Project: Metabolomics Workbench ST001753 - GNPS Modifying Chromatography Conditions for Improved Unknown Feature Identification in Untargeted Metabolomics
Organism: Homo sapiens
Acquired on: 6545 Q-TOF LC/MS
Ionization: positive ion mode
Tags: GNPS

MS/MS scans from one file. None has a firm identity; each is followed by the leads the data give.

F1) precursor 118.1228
44.0503; 0.508 (C2H6N+) / 45.0342; 0.223 (C2H5O+) / 58.0654; 0.522 (C3H8N+) / 59.0732; 1.000 / 72.0810; 0.346 (C4H10N+) / 72.9368; 0.051 / 74.0965; 0.191 (C4H12N+) / 100.1119; 0.186 (C6H14N+) / 118.1217; 0.110 (C6H16NO+ (precursor))
Likely N,N-Diethylethanolamine, CCN(CC)CCO (C6H15NO, [M+H]+). Likely class: Organonitrogen compounds. Estimated probability 0.80.
Structure candidates for C6H15NO [M+H]+, most likely first: N,N-Diethylethanolamine, CCN(CC)CCO: 80%; not listed: 20%

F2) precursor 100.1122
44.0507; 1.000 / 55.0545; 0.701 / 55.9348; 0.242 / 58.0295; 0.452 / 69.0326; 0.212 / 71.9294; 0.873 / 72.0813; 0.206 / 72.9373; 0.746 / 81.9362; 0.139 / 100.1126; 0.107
Likely formula C6H13N ([M+H]+, ion C6H14N+).

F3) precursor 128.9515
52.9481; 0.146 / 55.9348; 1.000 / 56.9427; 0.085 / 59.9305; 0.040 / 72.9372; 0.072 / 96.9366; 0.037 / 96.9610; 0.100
Likely inorganic or metal-containing ion. Estimated probability 0.80.

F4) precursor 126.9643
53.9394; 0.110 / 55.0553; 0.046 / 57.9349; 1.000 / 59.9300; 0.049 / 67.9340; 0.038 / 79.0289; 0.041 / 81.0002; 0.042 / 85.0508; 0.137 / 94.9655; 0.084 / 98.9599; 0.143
Likely inorganic or metal-containing ion. Estimated probability 0.80.

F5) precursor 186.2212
41.0389; 0.164 (C3H5+) / 57.0704; 0.381 (C4H9+) / 74.0978; 0.204 / 81.9512; 0.023 / 85.0762; 0.025 / 93.0555; 0.023 / 128.1438; 0.093 (C8H18N+) / 130.1601; 0.324 / 138.9819; 0.036 / 186.2211; 1.000 (C12H28N+ (precursor))
Best ion formula, uncertain: C12H28N+. This spectrum alone may not be enough to confirm it. Estimated probability 0.84.

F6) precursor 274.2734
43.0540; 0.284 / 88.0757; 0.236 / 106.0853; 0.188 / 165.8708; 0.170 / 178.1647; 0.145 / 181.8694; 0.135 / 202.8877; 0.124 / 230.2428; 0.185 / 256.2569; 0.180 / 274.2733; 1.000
Tentatively Lauryldiethanolamine, CCCCCCCCCCCCN(CCO)CCO or a related isomer (C16H35NO2, [M+H]+).

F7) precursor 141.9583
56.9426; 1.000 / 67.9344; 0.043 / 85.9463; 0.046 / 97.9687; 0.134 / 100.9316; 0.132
Likely inorganic or metal-containing ion. Estimated probability 0.80.

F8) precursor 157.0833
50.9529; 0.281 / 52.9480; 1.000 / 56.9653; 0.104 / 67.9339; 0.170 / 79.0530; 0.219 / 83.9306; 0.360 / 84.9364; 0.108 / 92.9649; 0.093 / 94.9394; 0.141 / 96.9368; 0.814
Likely inorganic or metal-containing ion. Estimated probability 0.80.

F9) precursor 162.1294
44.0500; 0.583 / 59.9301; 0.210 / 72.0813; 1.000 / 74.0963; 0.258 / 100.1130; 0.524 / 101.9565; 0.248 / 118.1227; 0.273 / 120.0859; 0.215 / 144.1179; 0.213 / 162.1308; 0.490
Losses from the precursor: H2O to 144.1179. By mass alone: 74.0963 C4H12N+, 44.0500 C2H6N+.

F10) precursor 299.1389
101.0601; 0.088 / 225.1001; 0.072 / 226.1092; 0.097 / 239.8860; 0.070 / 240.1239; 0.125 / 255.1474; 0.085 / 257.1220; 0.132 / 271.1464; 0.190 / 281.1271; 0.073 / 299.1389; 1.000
Likely formula C17H18N2O3 ([M+H]+, ion C17H19N2O3+).

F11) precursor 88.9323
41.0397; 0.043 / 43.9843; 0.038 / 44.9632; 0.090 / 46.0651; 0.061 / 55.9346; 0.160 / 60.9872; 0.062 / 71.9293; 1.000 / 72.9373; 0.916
Likely inorganic or metal-containing ion. Estimated probability 0.80.

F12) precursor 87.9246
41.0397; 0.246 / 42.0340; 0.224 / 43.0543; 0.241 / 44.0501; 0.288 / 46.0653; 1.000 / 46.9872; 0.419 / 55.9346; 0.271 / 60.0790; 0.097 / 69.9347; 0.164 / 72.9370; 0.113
Unknown.

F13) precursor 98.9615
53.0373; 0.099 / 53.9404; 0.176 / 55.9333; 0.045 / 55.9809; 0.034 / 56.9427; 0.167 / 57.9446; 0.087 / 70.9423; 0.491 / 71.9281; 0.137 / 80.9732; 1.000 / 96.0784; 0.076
Likely inorganic or metal-containing ion. Estimated probability 0.80.

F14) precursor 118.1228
44.0500; 0.599 (C2H6N+) / 45.0342; 0.198 (C2H5O+) / 46.0658; 0.055 (C2H8N+) / 58.0653; 0.870 (C3H8N+) / 59.0731; 1.000 / 72.0809; 0.266 (C4H10N+) / 72.9370; 0.097 / 74.0963; 0.150 (C4H12N+) / 100.1120; 0.251 (C6H14N+) / 118.1219; 0.138 (C6H16NO+ (precursor))
Likely N,N-Diethylethanolamine, CCN(CC)CCO (C6H15NO, [M+H]+). Likely class: Organonitrogen compounds. Estimated probability 0.80.
Structure candidates for C6H15NO [M+H]+, most likely first: N,N-Diethylethanolamine, CCN(CC)CCO: 80%; not listed: 20%

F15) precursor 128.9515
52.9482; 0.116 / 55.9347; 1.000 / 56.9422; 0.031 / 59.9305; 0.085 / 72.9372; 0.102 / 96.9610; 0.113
Likely inorganic or metal-containing ion. Estimated probability 0.80.

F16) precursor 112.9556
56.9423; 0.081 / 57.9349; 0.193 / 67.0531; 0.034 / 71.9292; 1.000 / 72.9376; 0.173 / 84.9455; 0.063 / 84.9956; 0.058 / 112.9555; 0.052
Likely inorganic or metal-containing ion. Estimated probability 0.80.

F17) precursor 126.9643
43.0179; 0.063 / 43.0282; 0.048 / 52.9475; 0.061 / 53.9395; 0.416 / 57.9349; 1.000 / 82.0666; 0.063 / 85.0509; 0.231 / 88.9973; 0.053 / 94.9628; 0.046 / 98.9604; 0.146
Likely inorganic or metal-containing ion. Estimated probability 0.80.

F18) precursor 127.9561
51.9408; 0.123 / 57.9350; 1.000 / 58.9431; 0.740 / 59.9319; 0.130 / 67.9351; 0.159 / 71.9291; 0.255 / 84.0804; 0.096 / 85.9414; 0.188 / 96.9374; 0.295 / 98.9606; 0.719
Likely inorganic or metal-containing ion. Estimated probability 0.80.

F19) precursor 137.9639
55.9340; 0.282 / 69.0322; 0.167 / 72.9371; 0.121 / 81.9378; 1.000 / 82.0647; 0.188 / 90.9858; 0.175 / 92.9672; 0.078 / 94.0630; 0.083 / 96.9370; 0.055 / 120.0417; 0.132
Likely inorganic or metal-containing ion. Estimated probability 0.80.

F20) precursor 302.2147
43.0549; 0.232 (C3H7+) / 55.0549; 0.505 (C4H7+) / 81.0703; 0.306 (C6H9+) / 95.0848; 0.750 (C7H11+) / 109.1011; 0.321 (C8H13+) / 123.1175; 0.212 (C9H15+) / 147.1169; 0.216 (C11H15+) / 165.1634; 1.000 (C12H21+) / 189.1626; 0.434 (C14H21+) / 207.1704; 0.234
Best ion formula, uncertain: C16H32NO2S+. Estimated probability 0.81.

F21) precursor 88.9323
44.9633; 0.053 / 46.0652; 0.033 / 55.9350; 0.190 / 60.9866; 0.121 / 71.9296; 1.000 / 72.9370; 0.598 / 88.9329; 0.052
Likely inorganic or metal-containing ion. Estimated probability 0.80.

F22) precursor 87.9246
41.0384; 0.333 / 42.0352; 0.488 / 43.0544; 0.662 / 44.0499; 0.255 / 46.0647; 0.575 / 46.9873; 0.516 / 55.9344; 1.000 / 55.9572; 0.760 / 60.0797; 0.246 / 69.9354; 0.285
No confident match or formula.

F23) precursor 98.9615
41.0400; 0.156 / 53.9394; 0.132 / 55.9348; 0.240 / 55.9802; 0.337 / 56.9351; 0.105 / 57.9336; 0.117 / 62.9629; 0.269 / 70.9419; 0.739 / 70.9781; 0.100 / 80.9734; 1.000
Likely inorganic or metal-containing ion. Estimated probability 0.80.

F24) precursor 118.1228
44.0502; 0.458 (C2H6N+) / 45.0341; 0.228 (C2H5O+) / 46.0657; 0.072 (C2H8N+) / 58.0654; 0.830 (C3H8N+) / 59.0733; 1.000 / 71.9291; 0.055 / 72.0811; 0.352 (C4H10N+) / 74.0962; 0.117 (C4H12N+) / 100.1121; 0.246 (C6H14N+) / 118.1222; 0.101 (C6H16NO+ (precursor))
Likely N,N-Diethylethanolamine, CCN(CC)CCO (C6H15NO, [M+H]+). Estimated probability 0.80.
Structure candidates for C6H15NO [M+H]+, most likely first: N,N-Diethylethanolamine, CCN(CC)CCO: 80%; not listed: 20%

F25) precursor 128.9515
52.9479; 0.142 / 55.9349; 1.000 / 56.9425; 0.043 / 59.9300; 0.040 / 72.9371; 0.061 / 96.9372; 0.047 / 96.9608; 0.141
Likely inorganic or metal-containing ion. Estimated probability 0.80.

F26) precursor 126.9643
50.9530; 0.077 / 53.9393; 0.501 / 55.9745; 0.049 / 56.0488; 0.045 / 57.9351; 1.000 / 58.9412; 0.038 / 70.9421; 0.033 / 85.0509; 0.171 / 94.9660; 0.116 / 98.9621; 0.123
Likely inorganic or metal-containing ion. Estimated probability 0.80.

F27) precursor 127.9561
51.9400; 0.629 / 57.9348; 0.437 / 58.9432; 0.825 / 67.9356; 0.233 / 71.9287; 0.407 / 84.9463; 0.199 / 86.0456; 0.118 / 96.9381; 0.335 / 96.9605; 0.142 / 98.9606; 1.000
Likely inorganic or metal-containing ion. Estimated probability 0.80.

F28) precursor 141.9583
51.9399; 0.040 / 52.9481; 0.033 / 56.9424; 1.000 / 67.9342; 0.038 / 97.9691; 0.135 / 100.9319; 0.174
Likely inorganic or metal-containing ion. Estimated probability 0.80.

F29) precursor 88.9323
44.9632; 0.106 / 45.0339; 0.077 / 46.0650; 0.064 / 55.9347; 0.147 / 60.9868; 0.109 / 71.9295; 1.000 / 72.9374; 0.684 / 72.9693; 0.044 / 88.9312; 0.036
Likely inorganic or metal-containing ion. Estimated probability 0.80.

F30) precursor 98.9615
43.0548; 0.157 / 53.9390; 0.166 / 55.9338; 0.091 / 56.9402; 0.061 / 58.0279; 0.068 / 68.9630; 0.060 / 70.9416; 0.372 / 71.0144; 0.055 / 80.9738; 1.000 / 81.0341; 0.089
Likely inorganic or metal-containing ion. Estimated probability 0.80.

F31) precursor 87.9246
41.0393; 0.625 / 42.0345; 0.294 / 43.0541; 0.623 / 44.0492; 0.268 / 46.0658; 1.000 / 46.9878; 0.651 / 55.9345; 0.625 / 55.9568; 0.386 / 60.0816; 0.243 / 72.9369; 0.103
No confident match or formula.

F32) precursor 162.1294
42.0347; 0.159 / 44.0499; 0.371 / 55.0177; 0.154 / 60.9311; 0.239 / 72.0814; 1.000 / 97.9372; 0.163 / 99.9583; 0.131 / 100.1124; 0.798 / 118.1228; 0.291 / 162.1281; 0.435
By mass alone: 44.0499 C2H6N+, 42.0347 C2H4N+.

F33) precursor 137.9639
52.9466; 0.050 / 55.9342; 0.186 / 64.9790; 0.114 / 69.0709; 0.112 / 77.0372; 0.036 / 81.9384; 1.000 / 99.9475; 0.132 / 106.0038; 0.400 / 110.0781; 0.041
Likely inorganic or metal-containing ion. Estimated probability 0.80.

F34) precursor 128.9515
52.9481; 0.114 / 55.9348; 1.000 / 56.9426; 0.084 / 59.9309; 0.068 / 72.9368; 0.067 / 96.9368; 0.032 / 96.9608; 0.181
Likely inorganic or metal-containing ion. Estimated probability 0.80.
